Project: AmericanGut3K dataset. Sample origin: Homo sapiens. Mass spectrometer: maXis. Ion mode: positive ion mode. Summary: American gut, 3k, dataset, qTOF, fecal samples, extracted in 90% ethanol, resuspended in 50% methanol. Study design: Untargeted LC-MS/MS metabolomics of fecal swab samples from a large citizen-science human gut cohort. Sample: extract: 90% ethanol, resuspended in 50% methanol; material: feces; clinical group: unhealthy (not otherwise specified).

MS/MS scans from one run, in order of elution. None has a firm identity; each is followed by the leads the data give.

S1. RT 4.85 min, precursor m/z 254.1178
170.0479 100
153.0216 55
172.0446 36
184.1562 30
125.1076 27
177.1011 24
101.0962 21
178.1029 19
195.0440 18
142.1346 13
Tentatively Proguanil, CC(C)NC(=N)NC(N)=Nc1ccc(Cl)cc1 (C11H16ClN5, [M+H]+). Likely class: Organonitrogen compounds. (p = 0.61).
Peaks:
- 195.0440 C8H8ClN4+ (loss of C3H9N)
- 170.0479 C7H9ClN3+ (loss of C4H8N2)
- 153.0216 C7H6ClN2+
- 142.1346 C7H16N3+
- 125.1076 C7H13N2+
Structure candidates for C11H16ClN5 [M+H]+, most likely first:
- Proguanil, CC(C)NC(=N)NC(N)=Nc1ccc(Cl)cc1 0.61
- other 0.39

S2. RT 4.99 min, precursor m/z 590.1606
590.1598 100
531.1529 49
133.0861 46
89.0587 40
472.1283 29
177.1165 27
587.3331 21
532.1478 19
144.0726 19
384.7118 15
By mass alone: 89.0587 C4H9O2+. No formula scored well. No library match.

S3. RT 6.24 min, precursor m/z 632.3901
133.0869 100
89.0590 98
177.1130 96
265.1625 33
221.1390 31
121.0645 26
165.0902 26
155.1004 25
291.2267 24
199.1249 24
By mass alone: 89.0590 C4H9O2+. No formula scored well. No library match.

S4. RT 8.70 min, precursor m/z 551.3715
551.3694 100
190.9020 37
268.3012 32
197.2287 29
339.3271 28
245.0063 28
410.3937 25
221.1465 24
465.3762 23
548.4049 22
Ion formula probably C33H52NaO5+. This ion alone may not settle the call. Some main peaks are unassigned, so the spectrum may be mixed.

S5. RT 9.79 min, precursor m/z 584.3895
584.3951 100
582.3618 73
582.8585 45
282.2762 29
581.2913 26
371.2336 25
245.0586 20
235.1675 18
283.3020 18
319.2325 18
No formula scored well. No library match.
